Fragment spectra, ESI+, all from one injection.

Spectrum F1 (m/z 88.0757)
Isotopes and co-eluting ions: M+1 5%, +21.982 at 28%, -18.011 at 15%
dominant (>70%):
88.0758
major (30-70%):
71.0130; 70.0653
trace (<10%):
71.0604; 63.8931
Composition C4H10NO+; not identified further. A better scan would help confirm this. RT 861 s. CE 53.

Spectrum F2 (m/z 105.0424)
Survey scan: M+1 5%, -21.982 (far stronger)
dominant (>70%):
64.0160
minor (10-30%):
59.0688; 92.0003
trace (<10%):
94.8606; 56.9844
Tentative composition C4H6N2Na+. A better scan would help confirm this. RT 867 s. CE 53.
Annotated peaks: 64.0160: C2H3NNa+

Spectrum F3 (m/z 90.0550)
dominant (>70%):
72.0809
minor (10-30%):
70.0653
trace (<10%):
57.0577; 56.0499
Composition C3H8NO2+; not identified further. Possibly formed in the source. Much of the strong signal is not assigned to this ion. The spectrum may be mixed. RT 860 s. CE 53.

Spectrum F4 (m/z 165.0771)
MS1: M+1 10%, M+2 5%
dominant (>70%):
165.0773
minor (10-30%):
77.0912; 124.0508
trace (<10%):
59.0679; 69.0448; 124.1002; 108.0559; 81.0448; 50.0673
Tentative composition C7H9N4O+. RT 858 s. CE 53.

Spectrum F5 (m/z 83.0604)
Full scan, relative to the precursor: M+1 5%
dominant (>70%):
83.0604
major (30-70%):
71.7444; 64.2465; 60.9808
Composition C4H7N2+; not identified further. A better scan would help confirm this. Much of the strong signal is not assigned to this ion. RT 867 s. CE 53.

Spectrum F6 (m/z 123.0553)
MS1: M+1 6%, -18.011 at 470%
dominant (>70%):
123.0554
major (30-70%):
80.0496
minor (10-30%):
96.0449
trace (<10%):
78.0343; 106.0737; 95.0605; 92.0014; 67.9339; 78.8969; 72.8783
[M+H]+ of C6H6N2O; best candidate, uncertain: Nicotinamide, NC(=O)c1cccnc1. Class: Pyridines and derivatives. RT 864 s. CE 53.
Annotated peaks: 123.0554: C6H7N2O+ (precursor); 96.0449: C5H6NO+; 95.0605: C5H7N2+; 80.0496: C5H6N+; 78.0343: C5H4N+
Possible structures for C6H6N2O [M+H]+ (probability): Nicotinamide, NC(=O)c1cccnc1, p=0.61; not listed, p=0.39

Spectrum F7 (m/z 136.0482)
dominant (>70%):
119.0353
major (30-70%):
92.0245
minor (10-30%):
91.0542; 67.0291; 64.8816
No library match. Formula: undetermined. The spectrum may be mixed. RT 854 s. CE 53.

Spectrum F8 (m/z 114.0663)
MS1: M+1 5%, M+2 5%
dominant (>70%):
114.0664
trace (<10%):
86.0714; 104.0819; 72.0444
Likely Creatinine, CN1CC(=O)NC1=N (C4H7N3O, [M+H]+). RT 864 s. CE 53.
Annotated peaks: 114.0664: C4H8N3O+ (precursor); 86.0714: C3H8N3+; 72.0444: C3H6NO+
Possible structures (probability): Creatinine, CN1CC(=O)NC1=N as [M+H]+, p=0.71; Creatine, CN(CC(=O)O)C(=N)N as [M+H-H2O]+, p=0.05; not listed, p=0.24

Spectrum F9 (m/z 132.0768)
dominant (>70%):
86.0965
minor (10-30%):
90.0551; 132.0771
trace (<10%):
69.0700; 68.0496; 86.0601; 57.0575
Composition C4H10N3O2+; not identified further. Much of the strong signal is not assigned to this ion. The spectrum may be mixed. RT 861 s. CE 53.

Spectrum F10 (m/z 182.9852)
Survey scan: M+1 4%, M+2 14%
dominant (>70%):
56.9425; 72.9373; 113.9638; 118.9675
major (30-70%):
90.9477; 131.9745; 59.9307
Reads as inorganic or metal-containing ion. RT 861 s. CE 53.

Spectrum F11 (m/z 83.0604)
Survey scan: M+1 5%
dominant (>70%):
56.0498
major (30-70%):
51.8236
C4H7N2+; most likely C4H6N2 as [M+H]+. No structure assigned. A better scan would help confirm this. RT 867 s. CE 53.
Annotated peaks: 56.0498: C3H6N+
Possible structures for C4H6N2 [M+H]+ (probability): Fomepizole, Cc1cn[nH]c1, p=0.33; 1-Methylimidazole, Cn1ccnc1, p=0.08; not listed, p=0.59

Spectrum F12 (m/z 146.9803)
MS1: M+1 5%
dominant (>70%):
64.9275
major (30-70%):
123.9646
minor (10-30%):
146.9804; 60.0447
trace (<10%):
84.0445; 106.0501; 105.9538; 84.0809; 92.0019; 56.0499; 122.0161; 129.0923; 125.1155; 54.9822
Reads as inorganic or metal-containing ion. RT 861 s. CE 53.

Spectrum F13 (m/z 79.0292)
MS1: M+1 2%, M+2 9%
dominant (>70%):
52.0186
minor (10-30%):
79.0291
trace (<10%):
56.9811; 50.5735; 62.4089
C4H3N2+; most likely C4H2N2 as [M+H]+. No structure assigned. A better scan would help confirm this. RT 861 s. CE 53.
Annotated peaks: 79.0291: C4H3N2+ (precursor); 52.0186: C3H2N+
Possible structures for C4H2N2 [M+H]+ (probability): fumaronitrile, N#CC=CC#N, p=0.30; not listed, p=0.70

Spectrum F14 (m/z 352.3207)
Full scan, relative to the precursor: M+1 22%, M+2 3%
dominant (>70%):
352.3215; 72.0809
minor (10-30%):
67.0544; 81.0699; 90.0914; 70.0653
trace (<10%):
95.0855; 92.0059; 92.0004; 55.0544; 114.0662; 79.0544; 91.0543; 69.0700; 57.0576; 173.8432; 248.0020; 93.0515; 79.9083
Tentatively 2-(dimethylamino)ethyl (9Z,12Z)-octadeca-9,12-dienoate, CCCCCC=CCC=CCCCCCCCC(=O)OCCN(C)C or a related isomer (C22H41NO2, [M+H]+). Class: Fatty Acyls. RT 861 s. CE 53.
Annotated peaks: 352.3215: C22H42NO2+ (precursor); 95.0855: C7H11+; 91.0543: C7H7+; 90.0914: C4H12NO+; 81.0699: C6H9+; 79.0544: C6H7+; 72.0809: C4H10N+; 70.0653: C4H8N+; 69.0700: C5H9+; 67.0544: C5H7+; 55.0544: C4H7+
Possible structures for C22H41NO2 [M+H]+ (probability): 2-(dimethylamino)ethyl (9Z,12Z)-octadeca-9,12-dienoate, CCCCCC=CCC=CCCCCCCCC(=O)OCCN(C)C, p=0.55; N-(1-hydroxybutan-2-yl)octadeca-9,12-dienamide, CCCCCC=CCC=CCCCCCCCC(=O)NC(CC)CO, p=0.05; not listed, p=0.40

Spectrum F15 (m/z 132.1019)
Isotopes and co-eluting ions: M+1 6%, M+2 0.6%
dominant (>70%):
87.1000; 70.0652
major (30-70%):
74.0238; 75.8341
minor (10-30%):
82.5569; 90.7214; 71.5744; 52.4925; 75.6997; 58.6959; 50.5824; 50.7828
Composition C6H14NO2+; not identified further. Much of the strong signal is not assigned to this ion. RT 855 s. CE 53.

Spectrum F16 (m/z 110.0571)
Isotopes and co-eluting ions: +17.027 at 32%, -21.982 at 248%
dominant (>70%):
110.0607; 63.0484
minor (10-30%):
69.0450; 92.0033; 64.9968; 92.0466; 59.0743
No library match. Formula: undetermined. Mass differences fit H2O to 92.0466. RT 855 s. CE 53.

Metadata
MS platform: Thermo Q Exactive Orbitrap
Run type: pooled QC
Sample: chromatography: HILIC; Merck SeQuant ZIC-HILIC (150 x 2.1 mm, 5 µm); material: Duodenum; sample source: Quality Control; treatment group: Quality Control
Study: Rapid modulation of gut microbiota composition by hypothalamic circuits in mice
